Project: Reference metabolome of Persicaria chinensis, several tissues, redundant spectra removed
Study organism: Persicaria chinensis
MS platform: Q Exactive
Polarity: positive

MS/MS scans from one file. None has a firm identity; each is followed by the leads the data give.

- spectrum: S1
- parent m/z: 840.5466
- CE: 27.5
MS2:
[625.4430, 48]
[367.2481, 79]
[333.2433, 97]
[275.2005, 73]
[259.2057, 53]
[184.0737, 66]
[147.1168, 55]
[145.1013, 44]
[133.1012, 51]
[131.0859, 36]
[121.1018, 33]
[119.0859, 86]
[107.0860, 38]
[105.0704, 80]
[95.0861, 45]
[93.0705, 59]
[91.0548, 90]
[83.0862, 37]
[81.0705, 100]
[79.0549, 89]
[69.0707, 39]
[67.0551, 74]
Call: Small ions: 147.1168 C11H15+, 145.1013 C11H13+, 133.1012 C10H13+, 131.0859 C10H11+, 121.1018 C9H13+, 119.0859 C9H11+, 107.0860 C8H11+, 105.0704 C8H9+, 95.0861 C7H11+, 93.0705 C7H9+, 91.0548 C7H7+. Often a marker: 91.0548 (benzyl or tropylium); isomers are possible. No formula scored well. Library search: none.

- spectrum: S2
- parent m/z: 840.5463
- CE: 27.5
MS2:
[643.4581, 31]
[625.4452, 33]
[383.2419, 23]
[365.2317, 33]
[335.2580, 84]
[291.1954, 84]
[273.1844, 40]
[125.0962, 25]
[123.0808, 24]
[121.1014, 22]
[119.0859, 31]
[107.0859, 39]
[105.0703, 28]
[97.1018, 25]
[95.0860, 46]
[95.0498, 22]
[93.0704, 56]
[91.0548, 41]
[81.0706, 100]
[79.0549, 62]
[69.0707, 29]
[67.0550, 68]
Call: Small ions: 125.0962 C8H13O+, 123.0808 C8H11O+, 121.1014 C9H13+, 119.0859 C9H11+, 107.0859 C8H11+, 105.0703 C8H9+, 97.1018 C7H13+, 95.0860 C7H11+, 95.0498 C6H7O+, 93.0704 C7H9+, 91.0548 C7H7+. Often a marker: 91.0548 (benzyl or tropylium); isomers are possible. No formula scored well. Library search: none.

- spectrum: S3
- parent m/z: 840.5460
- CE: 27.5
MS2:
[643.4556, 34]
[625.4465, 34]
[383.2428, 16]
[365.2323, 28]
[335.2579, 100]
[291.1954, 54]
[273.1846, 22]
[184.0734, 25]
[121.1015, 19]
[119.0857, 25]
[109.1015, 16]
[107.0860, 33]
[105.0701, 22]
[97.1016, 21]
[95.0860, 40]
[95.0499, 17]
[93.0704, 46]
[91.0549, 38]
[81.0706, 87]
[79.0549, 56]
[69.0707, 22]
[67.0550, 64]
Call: Small ions: 121.1015 C9H13+, 119.0857 C9H11+, 109.1015 C8H13+, 107.0860 C8H11+, 105.0701 C8H9+, 97.1016 C7H13+, 95.0860 C7H11+, 93.0704 C7H9+. No formula scored well. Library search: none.

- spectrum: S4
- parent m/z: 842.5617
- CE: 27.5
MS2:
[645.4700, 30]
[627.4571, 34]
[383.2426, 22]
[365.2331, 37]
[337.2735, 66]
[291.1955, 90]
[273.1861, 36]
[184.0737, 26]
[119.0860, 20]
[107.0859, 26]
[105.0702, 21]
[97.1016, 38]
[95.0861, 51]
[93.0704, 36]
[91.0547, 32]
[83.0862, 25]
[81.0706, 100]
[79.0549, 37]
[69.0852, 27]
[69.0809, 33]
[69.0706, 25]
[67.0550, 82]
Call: Small ions: 119.0860 C9H11+, 107.0859 C8H11+, 105.0702 C8H9+, 97.1016 C7H13+, 95.0861 C7H11+, 93.0704 C7H9+, 91.0547 C7H7+. Often a marker: 91.0547 (benzyl or tropylium); isomers are possible. No formula scored well. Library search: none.

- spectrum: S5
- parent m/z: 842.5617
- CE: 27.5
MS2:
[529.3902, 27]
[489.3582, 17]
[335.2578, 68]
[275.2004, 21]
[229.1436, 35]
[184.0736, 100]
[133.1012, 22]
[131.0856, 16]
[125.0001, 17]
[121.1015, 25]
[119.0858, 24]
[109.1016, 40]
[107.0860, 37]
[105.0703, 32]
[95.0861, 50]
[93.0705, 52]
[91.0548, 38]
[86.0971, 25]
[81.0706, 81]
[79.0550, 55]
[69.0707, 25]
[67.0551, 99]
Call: Small ions: 133.1012 C10H13+, 131.0856 C10H11+, 121.1015 C9H13+, 119.0858 C9H11+, 109.1016 C8H13+, 107.0860 C8H11+, 105.0703 C8H9+, 95.0861 C7H11+, 93.0705 C7H9+, 91.0548 C7H7+, 86.0971 C5H12N+. Often a marker: 91.0548 (benzyl or tropylium); isomers are possible. No formula scored well. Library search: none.

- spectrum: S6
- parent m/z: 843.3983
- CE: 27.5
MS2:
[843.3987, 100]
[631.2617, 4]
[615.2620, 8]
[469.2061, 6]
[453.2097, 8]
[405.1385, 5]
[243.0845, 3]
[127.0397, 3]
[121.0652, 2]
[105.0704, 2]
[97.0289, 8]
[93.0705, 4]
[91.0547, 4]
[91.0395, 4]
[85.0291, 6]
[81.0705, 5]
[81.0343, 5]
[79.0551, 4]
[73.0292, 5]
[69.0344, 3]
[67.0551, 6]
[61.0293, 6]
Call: C39H64NaO18+; most likely C39H64O18 as [M+Na]+. No structure assigned. (p = 0.81).
Assigned peaks: 61.0293 = C2H5O2+; 67.0551 = C5H7+; 69.0344 = C4H5O+; 73.0292 = C3H5O2+; 79.0551 = C6H7+; 81.0343 = C5H5O+; 81.0705 = C6H9+; 85.0291 = C4H5O2+; 91.0395 = C3H7O3+; 91.0547 = C7H7+; 93.0705 = C7H9+; 97.0289 = C5H5O2+; 105.0704 = C8H9+; 121.0652 = C8H9O+; 127.0397 = C6H7O3+; 243.0845 = C9H16NaO6+; 453.2097 = C21H34NaO9+; 615.2620 = C27H44NaO14+; 631.2617 = C29H43O15+; 843.3987 = C39H64NaO18+ (precursor)

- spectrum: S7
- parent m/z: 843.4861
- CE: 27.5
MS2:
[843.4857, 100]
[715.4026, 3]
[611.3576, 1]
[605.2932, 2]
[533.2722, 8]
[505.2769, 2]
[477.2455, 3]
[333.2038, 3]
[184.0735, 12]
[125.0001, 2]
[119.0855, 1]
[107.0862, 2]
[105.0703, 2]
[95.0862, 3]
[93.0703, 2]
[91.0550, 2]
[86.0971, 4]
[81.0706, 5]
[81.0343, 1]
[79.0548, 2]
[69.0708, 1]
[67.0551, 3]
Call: Small ions: 119.0855 C9H11+, 107.0862 C8H11+, 105.0703 C8H9+, 93.0703 C7H9+, 79.0548 C6H7+. No formula scored well. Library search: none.

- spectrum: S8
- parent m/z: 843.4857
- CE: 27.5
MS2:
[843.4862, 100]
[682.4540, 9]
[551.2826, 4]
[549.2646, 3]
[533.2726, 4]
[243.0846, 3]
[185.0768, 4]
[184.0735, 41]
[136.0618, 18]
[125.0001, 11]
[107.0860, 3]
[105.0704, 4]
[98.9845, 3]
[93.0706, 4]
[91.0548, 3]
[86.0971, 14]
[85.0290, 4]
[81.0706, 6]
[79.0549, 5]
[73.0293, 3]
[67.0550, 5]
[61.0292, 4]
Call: Small ions: 136.0618 C5H6N5+, 107.0860 C8H11+, 105.0704 C8H9+, 91.0548 C7H7+, 86.0971 C5H12N+, 85.0290 C4H5O2+. Often a marker: 136.0618 (protonated adenine); isomers are possible. No formula scored well. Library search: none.

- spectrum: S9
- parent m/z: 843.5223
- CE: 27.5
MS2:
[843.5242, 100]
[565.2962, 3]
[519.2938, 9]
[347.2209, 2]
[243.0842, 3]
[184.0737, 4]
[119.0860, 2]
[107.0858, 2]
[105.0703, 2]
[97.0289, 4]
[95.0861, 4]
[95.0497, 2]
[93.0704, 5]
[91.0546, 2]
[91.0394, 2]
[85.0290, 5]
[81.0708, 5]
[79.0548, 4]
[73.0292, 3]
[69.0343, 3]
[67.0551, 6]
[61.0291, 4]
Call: Small ions: 119.0860 C9H11+, 107.0858 C8H11+, 105.0703 C8H9+, 97.0289 C5H5O2+, 95.0861 C7H11+, 95.0497 C6H7O+, 93.0704 C7H9+, 91.0546 C7H7+, 91.0394 C3H7O3+, 85.0290 C4H5O2+, 79.0548 C6H7+. Often a marker: 91.0546 (benzyl or tropylium); isomers are possible. No formula scored well. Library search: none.

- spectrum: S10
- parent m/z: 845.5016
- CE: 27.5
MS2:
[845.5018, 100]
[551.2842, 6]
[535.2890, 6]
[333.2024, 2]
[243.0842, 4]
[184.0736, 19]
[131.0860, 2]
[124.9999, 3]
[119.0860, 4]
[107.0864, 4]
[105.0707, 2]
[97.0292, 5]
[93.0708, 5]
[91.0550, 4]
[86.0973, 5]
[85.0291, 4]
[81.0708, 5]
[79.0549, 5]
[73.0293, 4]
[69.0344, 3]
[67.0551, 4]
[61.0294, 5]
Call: Small ions: 131.0860 C10H11+, 119.0860 C9H11+. No formula scored well. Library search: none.

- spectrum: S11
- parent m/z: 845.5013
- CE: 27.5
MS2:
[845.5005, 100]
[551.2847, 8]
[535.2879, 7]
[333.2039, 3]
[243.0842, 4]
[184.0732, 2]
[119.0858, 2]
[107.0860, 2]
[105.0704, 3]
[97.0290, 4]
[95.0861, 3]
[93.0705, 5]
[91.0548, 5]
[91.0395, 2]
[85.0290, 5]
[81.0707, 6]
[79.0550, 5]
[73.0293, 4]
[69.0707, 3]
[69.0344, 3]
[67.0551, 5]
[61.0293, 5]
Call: Small ions: 119.0858 C9H11+, 107.0860 C8H11+, 105.0704 C8H9+, 97.0290 C5H5O2+, 95.0861 C7H11+, 91.0548 C7H7+, 91.0395 C3H7O3+, 85.0290 C4H5O2+. Often a marker: 91.0548 (benzyl or tropylium); isomers are possible. No formula scored well. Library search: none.

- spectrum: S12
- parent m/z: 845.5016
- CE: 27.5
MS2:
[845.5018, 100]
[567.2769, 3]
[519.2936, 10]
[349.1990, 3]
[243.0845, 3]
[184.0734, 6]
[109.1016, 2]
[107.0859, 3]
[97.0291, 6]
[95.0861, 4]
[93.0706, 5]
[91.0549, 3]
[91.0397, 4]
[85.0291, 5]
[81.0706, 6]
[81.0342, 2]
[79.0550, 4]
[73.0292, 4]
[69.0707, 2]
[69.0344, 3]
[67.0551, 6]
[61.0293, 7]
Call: Small ions: 109.1016 C8H13+, 107.0859 C8H11+, 95.0861 C7H11+. No formula scored well. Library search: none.

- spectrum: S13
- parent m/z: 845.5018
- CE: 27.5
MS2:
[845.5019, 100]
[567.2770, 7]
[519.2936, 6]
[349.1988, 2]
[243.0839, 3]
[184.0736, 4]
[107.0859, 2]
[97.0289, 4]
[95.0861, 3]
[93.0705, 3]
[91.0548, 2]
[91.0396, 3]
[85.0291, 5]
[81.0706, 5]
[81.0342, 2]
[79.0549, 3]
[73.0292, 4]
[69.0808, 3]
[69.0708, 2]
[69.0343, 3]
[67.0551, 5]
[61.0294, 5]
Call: Small ions: 107.0859 C8H11+, 97.0289 C5H5O2+, 95.0861 C7H11+, 93.0705 C7H9+, 91.0548 C7H7+, 91.0396 C3H7O3+. Often a marker: 91.0548 (benzyl or tropylium); isomers are possible. No formula scored well. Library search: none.

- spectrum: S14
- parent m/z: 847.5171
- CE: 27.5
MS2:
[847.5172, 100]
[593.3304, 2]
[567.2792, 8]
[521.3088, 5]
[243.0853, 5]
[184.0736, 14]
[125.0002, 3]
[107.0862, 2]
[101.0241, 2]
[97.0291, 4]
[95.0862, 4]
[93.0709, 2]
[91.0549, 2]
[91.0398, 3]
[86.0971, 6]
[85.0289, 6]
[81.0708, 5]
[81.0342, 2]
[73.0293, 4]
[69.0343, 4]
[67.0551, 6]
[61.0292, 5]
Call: Small ions: 107.0862 C8H11+, 86.0971 C5H12N+, 85.0289 C4H5O2+. No formula scored well. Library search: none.

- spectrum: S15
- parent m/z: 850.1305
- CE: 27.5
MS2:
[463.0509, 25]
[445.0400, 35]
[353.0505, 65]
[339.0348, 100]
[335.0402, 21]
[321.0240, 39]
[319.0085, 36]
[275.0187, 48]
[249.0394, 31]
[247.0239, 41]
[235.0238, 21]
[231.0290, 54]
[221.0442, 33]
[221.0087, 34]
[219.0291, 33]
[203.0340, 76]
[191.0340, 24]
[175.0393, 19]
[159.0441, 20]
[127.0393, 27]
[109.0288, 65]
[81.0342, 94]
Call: Small ions: 127.0393 C6H7O3+, 109.0288 C6H5O2+. No formula scored well. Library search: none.

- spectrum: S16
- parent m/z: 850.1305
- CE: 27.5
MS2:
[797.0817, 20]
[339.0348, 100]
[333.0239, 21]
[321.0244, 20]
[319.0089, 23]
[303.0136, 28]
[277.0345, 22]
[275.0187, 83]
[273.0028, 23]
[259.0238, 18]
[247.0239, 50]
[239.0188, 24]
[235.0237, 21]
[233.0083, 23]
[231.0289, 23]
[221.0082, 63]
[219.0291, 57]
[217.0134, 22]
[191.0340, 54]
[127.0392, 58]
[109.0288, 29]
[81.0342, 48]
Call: Small ions: 127.0392 C6H7O3+, 109.0288 C6H5O2+. No formula scored well. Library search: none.

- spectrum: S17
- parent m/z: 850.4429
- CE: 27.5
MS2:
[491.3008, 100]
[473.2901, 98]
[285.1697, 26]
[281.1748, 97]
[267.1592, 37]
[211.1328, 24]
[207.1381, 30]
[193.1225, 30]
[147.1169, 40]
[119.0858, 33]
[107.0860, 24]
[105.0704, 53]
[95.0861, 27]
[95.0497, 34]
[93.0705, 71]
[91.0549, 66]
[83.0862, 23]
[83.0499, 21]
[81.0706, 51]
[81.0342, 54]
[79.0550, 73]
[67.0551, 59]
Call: C40H68NO18+; most likely C40H64O18 as [M+NH4]+. No structure assigned. (p = 0.85).
Assigned peaks: 67.0551 = C5H7+; 79.0550 = C6H7+; 81.0342 = C5H5O+; 81.0706 = C6H9+; 83.0499 = C5H7O+; 83.0862 = C6H11+; 91.0549 = C7H7+; 93.0705 = C7H9+; 95.0497 = C6H7O+; 95.0861 = C7H11+; 105.0704 = C8H9+; 107.0860 = C8H11+; 119.0858 = C9H11+; 147.1169 = C11H15+; 193.1225 = C12H17O2+; 207.1381 = C13H19O2+; 211.1328 = C12H19O3+; 267.1592 = C15H23O4+; 281.1748 = C16H25O4+; 285.1697 = C15H25O5+; 473.2901 = C28H41O6+; 491.3008 = C28H43O7+

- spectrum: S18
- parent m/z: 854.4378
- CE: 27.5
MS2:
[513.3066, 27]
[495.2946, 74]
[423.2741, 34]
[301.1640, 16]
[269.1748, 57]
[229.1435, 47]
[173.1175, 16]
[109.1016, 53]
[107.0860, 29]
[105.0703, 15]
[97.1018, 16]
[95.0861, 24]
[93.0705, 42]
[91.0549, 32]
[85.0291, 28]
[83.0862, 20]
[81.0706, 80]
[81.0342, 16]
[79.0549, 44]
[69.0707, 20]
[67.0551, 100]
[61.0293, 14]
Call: Small ions: 173.1175 C9H17O3+, 109.1016 C8H13+, 107.0860 C8H11+, 105.0703 C8H9+, 97.1018 C7H13+, 95.0861 C7H11+, 93.0705 C7H9+. No formula scored well. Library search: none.

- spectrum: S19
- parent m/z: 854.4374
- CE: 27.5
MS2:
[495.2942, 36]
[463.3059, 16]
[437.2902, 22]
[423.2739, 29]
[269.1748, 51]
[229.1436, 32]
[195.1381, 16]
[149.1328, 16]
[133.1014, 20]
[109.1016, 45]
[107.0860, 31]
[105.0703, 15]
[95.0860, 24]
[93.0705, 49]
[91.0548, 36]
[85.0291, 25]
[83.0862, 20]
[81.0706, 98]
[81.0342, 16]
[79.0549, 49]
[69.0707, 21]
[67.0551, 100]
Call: Small ions: 149.1328 C11H17+, 133.1014 C10H13+, 109.1016 C8H13+, 107.0860 C8H11+, 105.0703 C8H9+, 95.0860 C7H11+, 93.0705 C7H9+, 91.0548 C7H7+. Often a marker: 91.0548 (benzyl or tropylium); isomers are possible. No formula scored well. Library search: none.

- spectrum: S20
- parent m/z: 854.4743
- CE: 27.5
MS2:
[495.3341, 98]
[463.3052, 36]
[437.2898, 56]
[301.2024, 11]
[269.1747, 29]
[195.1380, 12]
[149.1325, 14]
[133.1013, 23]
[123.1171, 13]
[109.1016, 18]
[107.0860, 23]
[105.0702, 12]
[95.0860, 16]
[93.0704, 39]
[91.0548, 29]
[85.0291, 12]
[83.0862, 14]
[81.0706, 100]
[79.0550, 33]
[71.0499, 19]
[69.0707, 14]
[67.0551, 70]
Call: C40H72NO18+; most likely C40H68O18 as [M+NH4]+. No structure assigned. (p = 0.77).
Assigned peaks: 67.0551 = C5H7+; 69.0707 = C5H9+; 71.0499 = C4H7O+; 79.0550 = C6H7+; 81.0706 = C6H9+; 83.0862 = C6H11+; 85.0291 = C4H5O2+; 91.0548 = C7H7+; 93.0704 = C7H9+; 95.0860 = C7H11+; 105.0702 = C8H9+; 107.0860 = C8H11+; 109.1016 = C8H13+; 123.1171 = C9H15+; 133.1013 = C10H13+; 149.1325 = C11H17+; 195.1380 = C12H19O2+; 269.1747 = C15H25O4+; 301.2024 = C16H29O5+; 437.2898 = C25H41O6+; 463.3052 = C27H43O6+

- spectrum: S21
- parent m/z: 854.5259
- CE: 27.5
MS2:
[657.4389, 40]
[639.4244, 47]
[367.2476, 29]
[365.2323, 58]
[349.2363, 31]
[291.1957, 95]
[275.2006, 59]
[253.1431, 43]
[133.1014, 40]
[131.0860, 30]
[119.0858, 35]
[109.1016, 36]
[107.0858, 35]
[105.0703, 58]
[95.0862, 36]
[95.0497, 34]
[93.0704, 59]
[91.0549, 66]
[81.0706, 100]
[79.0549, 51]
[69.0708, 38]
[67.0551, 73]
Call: Small ions: 133.1014 C10H13+, 131.0860 C10H11+, 119.0858 C9H11+, 109.1016 C8H13+, 107.0858 C8H11+, 105.0703 C8H9+, 95.0497 C6H7O+, 93.0704 C7H9+, 91.0549 C7H7+. Often a marker: 91.0549 (benzyl or tropylium); isomers are possible. No formula scored well. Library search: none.

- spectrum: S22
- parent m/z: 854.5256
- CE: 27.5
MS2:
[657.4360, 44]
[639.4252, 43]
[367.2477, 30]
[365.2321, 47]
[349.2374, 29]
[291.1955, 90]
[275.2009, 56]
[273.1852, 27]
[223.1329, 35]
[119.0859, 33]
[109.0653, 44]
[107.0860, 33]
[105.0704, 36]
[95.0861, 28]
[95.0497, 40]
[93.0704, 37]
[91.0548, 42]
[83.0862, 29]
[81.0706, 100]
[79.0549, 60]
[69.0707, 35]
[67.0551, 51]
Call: Small ions: 119.0859 C9H11+, 109.0653 C7H9O+, 107.0860 C8H11+, 105.0704 C8H9+, 95.0861 C7H11+, 95.0497 C6H7O+, 93.0704 C7H9+, 91.0548 C7H7+. Often a marker: 91.0548 (benzyl or tropylium); isomers are possible. No formula scored well. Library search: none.
